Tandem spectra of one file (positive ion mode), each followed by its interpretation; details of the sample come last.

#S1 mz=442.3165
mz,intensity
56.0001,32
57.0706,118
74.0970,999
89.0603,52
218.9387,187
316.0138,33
Ion formula probably C24H44NO6+. Estimated probability 0.56. RT = 491 s.
Annotated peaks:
- 57.0706: C4H9+
- 74.0970: C4H12N+

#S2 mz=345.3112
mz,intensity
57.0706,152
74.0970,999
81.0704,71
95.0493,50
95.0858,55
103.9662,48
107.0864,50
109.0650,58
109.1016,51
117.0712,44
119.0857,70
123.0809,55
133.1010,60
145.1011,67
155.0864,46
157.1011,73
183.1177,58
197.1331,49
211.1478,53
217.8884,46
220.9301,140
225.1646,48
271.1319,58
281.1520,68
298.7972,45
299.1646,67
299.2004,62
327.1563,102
Ion formula probably C19H41N2O3+. Estimated probability 0.60. RT = 495 s.
Annotated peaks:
- 57.0706: C4H9+
- 74.0970: C4H12N+
- 81.0704: C6H9+
- 95.0493: C6H7O+
- 95.0858: C7H11+
- 107.0864: C8H11+
- 109.0650: C7H9O+
- 109.1016: C8H13+
- 117.0712: C9H9+
- 119.0857: C9H11+
- 123.0809: C8H11O+
- 133.1010: C10H13+
- 145.1011: C11H13+
- 157.1011: C12H13+

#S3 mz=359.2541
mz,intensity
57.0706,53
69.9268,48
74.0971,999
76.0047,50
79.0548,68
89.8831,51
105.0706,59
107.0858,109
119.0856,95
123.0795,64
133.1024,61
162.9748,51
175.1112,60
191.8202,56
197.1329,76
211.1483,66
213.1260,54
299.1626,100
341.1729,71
Ranked ion formulas (unconfirmed): C18H35N2O5+, score 0.47. Fragments with one fitting formula: 119.0856 C9H11+, 107.0858 C8H11+, 105.0706 C8H9+, 79.0548 C6H7+, 74.0971 C4H12N+. RT = 504 s

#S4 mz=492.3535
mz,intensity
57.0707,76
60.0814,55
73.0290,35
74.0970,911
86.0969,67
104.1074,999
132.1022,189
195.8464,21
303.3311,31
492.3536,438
Ranked ion formulas (unconfirmed): C25H50NO8+, score 0.88. Fragments with one fitting formula: 132.1022 C6H14NO2+, 104.1074 C5H14NO+, 86.0969 C5H12N+, 74.0970 C4H12N+, 60.0814 C3H10N+. Commonly read as 104.1074 (choline), though other structures fit. RT = 515 s

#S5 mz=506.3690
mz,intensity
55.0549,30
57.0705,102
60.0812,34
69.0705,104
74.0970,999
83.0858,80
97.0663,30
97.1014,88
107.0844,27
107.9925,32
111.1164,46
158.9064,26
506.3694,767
Ranked ion formulas (unconfirmed): C26H52NO8+, score 0.88. Assuming C26H52NO8+: peaks explained: 111.1164 C8H15+, 97.1014 C7H13+, 83.0858 C6H11+, 69.0705 C5H9+, 57.0705 C4H9+. RT = 519 s

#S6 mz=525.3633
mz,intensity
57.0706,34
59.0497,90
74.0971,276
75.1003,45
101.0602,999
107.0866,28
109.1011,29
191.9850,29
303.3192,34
Fragments with one fitting formula: 101.0602 C5H9O2+, 74.0971 C4H12N+, 59.0497 C3H7O+. RT = 520 s

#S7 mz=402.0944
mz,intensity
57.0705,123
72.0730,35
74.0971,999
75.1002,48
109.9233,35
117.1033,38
Ranked ion formulas (unconfirmed): C16H21NO9P+, score 0.16. Fragments with one fitting formula: 74.0971 C4H12N+, 57.0705 C4H9+. RT = 530 s

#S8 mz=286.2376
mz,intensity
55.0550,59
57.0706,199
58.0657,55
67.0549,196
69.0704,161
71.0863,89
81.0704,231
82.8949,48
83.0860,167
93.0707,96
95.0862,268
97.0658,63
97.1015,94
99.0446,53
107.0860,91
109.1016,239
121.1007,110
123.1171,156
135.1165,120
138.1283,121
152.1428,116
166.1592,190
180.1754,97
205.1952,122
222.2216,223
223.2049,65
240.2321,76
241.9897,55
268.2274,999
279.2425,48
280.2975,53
[M+H]+ of C16H31NO3; a weak lead is Gly-C14:0, CCCCCCCCCCCCCC(=O)NCC(=O)O or something close to it. Estimated probability 0.52. RT = 537 s.
Annotated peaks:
- 55.0550: C4H7+
- 57.0706: C4H9+
- 58.0657: C3H8N+
- 67.0549: C5H7+
- 69.0704: C5H9+
- 71.0863: C5H11+
- 81.0704: C6H9+
- 83.0860: C6H11+
- 93.0707: C7H9+
- 95.0862: C7H11+
- 97.0658: C6H9O+
- 97.1015: C7H13+
- 99.0446: C5H7O2+
- 107.0860: C8H11+
- 109.1016: C8H13+
- 121.1007: C9H13+
- 123.1171: C9H15+
- 135.1165: C10H15+
- 138.1283: C9H16N+
- 166.1592: C11H20N+
- 180.1754: C12H22N+
- 205.1952: C15H25+ (CH7NO3 lost)
- 222.2216: C15H28N+ (CH2O2 + H2O lost)
- 240.2321: C15H30NO+ (CH2O2 lost)
- 268.2274: C16H30NO2+ (H2O lost)

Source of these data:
Source given for the study: environmental samples
Mass spectrometer: Q Exactive
Study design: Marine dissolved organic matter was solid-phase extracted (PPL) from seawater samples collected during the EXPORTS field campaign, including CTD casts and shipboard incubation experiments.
Method: LC-MS/MS positive mode, Q Exactive
Material: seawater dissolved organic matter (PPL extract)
Setting: shipboard incubation experiment
Study: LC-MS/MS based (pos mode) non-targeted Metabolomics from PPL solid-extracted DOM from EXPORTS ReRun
Tags: dom, EXPORTS, Marine Metabolomics
